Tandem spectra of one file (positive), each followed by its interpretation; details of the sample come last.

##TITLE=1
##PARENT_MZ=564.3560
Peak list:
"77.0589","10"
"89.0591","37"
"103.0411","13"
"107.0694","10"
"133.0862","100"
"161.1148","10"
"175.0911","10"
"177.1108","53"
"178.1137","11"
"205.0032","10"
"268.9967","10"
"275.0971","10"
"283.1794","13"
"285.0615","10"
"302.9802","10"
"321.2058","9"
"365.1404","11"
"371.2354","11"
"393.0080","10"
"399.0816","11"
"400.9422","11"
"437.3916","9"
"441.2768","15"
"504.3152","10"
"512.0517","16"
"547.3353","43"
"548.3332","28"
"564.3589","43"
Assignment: Fragments with one fitting formula: 133.0862 C6H13O3+, 89.0591 C4H9O2+. Observed at 125 s.

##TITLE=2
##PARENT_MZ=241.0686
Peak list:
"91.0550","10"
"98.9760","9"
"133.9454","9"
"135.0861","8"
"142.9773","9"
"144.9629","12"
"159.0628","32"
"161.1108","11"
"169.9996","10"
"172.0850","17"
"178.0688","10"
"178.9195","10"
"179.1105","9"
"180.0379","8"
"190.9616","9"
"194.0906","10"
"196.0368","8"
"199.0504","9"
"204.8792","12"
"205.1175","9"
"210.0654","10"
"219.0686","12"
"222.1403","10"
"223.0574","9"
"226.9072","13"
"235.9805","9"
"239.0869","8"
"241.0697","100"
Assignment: Mass differences fit H2O to 223.0574, SO3 to 161.1108. Observed at 54 s.

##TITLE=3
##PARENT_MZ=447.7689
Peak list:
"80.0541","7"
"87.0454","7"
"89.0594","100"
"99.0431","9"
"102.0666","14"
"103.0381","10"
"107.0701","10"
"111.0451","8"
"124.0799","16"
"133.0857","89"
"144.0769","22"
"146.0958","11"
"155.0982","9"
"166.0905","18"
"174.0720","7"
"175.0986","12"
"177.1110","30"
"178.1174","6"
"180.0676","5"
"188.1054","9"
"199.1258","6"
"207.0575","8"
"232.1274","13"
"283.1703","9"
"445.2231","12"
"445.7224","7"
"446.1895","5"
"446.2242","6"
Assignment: Fragments with one fitting formula: 146.0958 C10H12N+, 144.0769 C5H10N3O2+, 133.0857 C6H13O3+, 107.0701 C4H11O3+, 89.0594 C4H9O2+. Observed at 153 s.

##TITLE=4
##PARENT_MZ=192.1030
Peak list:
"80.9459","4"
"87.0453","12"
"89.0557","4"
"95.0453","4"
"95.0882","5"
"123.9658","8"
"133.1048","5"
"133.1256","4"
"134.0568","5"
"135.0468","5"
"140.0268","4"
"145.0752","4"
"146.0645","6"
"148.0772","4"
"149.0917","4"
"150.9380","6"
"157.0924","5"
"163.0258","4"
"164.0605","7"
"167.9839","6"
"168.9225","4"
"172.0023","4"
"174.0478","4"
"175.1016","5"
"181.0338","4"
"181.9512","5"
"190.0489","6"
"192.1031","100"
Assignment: No confident match or formula. Observed at 62 s.

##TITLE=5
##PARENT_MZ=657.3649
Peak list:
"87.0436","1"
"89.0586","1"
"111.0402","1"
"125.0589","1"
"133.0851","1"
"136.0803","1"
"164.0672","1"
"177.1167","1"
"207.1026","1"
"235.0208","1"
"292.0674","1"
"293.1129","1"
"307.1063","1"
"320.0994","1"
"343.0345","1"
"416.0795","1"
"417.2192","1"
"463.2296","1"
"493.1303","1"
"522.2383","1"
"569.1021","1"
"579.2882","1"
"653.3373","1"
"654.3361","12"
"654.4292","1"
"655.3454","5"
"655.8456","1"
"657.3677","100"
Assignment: Ion formula C28H58NaO15+; adduct and structure open. Another ion of the same compound would help confirm this. Observed at 140 s.

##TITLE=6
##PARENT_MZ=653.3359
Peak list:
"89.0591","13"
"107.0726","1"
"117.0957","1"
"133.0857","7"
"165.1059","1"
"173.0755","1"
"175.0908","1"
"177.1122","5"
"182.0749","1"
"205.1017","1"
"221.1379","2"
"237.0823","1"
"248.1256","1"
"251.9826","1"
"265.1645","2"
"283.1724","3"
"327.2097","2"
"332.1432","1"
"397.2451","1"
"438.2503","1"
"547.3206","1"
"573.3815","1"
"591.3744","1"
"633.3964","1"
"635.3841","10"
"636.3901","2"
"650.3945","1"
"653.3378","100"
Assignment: Fragments with one fitting formula: 133.0857 C6H13O3+, 89.0591 C4H9O2+. Observed at 139 s.

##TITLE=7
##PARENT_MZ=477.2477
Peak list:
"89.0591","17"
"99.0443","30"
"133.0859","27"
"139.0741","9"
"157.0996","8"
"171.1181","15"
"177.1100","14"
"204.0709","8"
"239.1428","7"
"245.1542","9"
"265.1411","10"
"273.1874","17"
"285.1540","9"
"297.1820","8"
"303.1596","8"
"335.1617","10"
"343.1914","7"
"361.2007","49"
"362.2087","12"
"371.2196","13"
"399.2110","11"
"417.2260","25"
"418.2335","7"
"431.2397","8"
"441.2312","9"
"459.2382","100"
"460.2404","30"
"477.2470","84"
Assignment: Ion C26H37O8+, likely [M+H]+ of C26H36O8; structure open. Observed at 153 s.
Peak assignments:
89.0591 C4H9O2+
99.0443 C5H7O2+
133.0859 C6H13O3+
239.1428 C17H19O+
245.1542 C16H21O2+
285.1540 C11H25O8+
303.1596 C18H23O4+
361.2007 C21H29O5+
362.2087 C21H30O5+•
417.2260 C24H33O6+ (C2H4O2 lost)
459.2382 C26H35O7+ (H2O lost)
477.2470 C26H37O8+ (precursor)

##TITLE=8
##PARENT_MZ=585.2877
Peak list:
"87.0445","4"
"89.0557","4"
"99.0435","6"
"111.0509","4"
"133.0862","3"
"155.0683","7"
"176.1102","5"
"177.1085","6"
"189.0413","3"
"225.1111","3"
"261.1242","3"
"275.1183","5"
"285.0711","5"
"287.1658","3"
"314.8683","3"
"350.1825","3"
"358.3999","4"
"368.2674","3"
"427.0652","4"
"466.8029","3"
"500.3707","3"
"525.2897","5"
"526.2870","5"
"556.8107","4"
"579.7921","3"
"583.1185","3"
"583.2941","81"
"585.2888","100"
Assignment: Fragments with one fitting formula: 99.0435 C5H7O2+, 87.0445 C4H7O2+. Observed at 131 s.

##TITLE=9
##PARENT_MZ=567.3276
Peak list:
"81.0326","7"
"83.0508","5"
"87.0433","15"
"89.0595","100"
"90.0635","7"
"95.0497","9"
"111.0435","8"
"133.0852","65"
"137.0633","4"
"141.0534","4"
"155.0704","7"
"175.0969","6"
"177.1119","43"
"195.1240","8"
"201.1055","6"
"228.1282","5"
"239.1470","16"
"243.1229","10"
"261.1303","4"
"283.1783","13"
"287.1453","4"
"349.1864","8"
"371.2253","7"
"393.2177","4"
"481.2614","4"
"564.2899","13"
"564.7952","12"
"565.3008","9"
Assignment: Fragments with one fitting formula: 155.0704 C8H11O3+, 111.0435 C6H7O2+, 89.0595 C4H9O2+. Observed at 154 s.

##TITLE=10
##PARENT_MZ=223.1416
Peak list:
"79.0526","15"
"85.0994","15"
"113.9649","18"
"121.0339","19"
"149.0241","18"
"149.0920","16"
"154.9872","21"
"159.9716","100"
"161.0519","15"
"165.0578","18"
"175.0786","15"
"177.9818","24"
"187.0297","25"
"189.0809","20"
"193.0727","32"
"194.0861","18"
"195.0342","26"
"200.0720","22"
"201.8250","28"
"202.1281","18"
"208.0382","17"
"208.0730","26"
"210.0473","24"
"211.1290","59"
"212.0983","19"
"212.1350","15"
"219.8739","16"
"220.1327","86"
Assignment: Ion formula probably C10H20N2NaO2+. Another ion of the same compound would help confirm this. Much of the strong signal is not assigned to this ion. Observed at 98 s.

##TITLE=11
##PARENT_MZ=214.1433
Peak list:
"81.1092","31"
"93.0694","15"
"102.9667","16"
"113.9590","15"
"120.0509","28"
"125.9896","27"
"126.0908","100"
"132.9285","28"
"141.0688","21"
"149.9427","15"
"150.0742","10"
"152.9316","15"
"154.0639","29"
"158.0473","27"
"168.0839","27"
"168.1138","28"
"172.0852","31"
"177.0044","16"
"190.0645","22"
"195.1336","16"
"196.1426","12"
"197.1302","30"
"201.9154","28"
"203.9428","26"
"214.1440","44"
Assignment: Ion formula probably C11H20NO3+. This scan alone may not settle the call. Observed at 66 s.

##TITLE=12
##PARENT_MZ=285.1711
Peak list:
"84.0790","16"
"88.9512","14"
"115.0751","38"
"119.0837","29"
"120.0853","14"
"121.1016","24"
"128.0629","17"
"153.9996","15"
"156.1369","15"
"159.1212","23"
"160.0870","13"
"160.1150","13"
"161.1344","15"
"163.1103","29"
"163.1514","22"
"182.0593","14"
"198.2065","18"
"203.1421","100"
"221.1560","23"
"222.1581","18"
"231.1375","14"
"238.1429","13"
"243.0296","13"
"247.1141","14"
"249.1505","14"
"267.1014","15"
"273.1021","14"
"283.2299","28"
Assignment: Mass differences fit 2 H2O to 249.1505. Fragments with one fitting formula: 160.0870 C9H10N3+, 121.1016 C9H13+, 115.0751 C6H11O2+. Observed at 140 s.

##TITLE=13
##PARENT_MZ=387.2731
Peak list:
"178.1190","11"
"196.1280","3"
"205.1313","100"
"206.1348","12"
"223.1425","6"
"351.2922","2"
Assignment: Ion formula probably C20H36N4NaO2+. This scan alone may not settle the call. Observed at 89 s.
Peak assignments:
205.1313 C10H18N2NaO+

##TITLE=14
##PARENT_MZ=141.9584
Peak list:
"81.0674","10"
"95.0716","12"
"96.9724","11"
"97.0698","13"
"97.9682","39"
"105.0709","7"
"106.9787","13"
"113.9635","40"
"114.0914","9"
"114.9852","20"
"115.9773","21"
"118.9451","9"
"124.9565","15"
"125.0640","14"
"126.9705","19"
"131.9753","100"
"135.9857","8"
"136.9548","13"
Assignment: Likely inorganic or metal-containing ion. Observed at 37 s.

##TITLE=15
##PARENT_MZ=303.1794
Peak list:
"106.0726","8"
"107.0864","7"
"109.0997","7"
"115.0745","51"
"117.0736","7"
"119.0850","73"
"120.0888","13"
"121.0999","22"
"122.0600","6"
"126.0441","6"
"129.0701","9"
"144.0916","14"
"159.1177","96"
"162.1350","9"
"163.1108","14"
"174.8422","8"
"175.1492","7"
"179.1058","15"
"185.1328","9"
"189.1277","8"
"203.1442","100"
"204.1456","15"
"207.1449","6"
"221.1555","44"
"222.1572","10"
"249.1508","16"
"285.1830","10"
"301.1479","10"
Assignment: Ion formula probably C15H27O6+. This scan alone may not settle the call. Observed at 139 s.

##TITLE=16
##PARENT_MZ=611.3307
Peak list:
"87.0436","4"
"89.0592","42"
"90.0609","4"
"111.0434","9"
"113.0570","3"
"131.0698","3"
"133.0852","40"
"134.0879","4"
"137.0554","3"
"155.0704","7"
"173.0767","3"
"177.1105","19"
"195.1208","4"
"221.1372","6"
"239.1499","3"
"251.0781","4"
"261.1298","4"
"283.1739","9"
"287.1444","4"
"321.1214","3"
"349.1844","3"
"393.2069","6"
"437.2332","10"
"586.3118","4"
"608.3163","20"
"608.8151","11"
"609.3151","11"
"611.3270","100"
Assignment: Fragments with one fitting formula: 155.0704 C8H11O3+, 131.0698 C6H11O3+, 89.0592 C4H9O2+, 87.0436 C4H7O2+. Observed at 154 s.

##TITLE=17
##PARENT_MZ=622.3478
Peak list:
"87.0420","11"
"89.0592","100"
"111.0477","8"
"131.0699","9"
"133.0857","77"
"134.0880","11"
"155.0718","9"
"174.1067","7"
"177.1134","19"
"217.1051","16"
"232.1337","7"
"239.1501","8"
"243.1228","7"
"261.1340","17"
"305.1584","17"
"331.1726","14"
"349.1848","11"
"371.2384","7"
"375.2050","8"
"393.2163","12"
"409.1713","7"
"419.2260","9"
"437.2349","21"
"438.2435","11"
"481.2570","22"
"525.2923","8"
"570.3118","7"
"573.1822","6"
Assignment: Fragments with one fitting formula: 133.0857 C6H13O3+, 131.0699 C6H11O3+, 89.0592 C4H9O2+. Observed at 156 s.

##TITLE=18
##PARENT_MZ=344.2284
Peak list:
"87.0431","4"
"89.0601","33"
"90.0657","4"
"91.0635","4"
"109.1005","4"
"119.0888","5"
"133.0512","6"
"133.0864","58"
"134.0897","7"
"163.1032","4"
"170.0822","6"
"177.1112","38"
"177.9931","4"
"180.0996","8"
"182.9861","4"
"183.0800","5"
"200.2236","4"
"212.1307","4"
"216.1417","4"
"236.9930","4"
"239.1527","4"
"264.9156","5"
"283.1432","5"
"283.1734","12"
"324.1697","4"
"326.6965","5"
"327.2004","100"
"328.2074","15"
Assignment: [M+NH4]+ of C14H30O8; best candidate, uncertain: heptaethylene glycol, OCCOCCOCCOCCOCCOCCOCCO. Observed at 35 s.
Candidates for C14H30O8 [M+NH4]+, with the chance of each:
heptaethylene glycol, OCCOCCOCCOCCOCCOCCOCCO 64%
none of these 36%
Peak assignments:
89.0601 C4H9O2+
109.1005 C8H13+
133.0864 C6H13O3+
177.1112 C8H17O4+
327.2004 C14H31O8+ (NH3 lost)

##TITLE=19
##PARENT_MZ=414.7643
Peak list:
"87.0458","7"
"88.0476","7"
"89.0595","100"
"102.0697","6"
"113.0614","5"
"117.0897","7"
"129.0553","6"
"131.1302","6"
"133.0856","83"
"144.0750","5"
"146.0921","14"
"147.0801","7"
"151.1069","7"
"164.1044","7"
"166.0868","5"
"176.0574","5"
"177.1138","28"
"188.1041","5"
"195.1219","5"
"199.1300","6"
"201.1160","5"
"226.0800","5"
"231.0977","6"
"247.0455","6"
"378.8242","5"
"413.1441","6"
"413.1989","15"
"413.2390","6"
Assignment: Fragments with one fitting formula: 146.0921 C5H12N3O2+, 133.0856 C6H13O3+, 89.0595 C4H9O2+. Observed at 151 s.

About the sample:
Sample origin: Homo sapiens
MS platform: maXis
Study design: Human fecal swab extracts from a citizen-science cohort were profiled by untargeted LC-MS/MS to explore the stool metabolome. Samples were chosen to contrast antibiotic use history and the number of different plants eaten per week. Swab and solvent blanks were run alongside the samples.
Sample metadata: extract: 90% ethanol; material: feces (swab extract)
Study: AMG 500 09202016
